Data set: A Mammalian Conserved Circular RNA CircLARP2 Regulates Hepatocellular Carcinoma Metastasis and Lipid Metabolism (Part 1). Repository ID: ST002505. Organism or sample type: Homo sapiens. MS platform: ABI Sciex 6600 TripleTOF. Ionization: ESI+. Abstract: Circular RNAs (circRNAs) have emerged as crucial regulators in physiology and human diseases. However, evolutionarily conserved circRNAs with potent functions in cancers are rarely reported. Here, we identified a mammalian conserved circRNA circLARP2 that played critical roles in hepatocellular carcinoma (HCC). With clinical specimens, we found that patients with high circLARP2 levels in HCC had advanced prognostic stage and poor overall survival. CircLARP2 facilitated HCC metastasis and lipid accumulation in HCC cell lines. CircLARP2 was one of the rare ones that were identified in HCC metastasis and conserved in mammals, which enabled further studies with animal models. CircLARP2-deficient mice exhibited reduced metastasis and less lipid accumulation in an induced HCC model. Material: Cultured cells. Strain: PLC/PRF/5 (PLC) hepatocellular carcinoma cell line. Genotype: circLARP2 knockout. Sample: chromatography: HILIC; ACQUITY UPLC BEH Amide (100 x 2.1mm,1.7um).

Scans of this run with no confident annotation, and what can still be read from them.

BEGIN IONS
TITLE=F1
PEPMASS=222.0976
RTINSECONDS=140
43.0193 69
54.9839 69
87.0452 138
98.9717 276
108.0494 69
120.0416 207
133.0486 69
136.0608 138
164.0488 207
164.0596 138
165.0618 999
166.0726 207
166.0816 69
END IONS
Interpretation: Tentative composition C9H12N5O2+. This spectrum alone may not be enough to confirm it. Some main peaks are unassigned, so the spectrum may be mixed.

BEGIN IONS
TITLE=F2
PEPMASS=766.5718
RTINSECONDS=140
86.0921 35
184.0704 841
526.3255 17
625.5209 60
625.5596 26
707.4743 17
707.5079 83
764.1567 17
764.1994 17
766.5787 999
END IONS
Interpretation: Ion formula C44H81NO7P+; adduct and structure open. This scan alone may not settle the call.

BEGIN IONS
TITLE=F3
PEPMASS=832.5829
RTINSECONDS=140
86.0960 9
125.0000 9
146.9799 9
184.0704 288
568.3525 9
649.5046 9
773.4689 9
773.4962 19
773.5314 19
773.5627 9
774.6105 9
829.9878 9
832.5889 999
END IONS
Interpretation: Ion formula C48H83NO8P+; adduct and structure open. This scan alone may not settle the call.
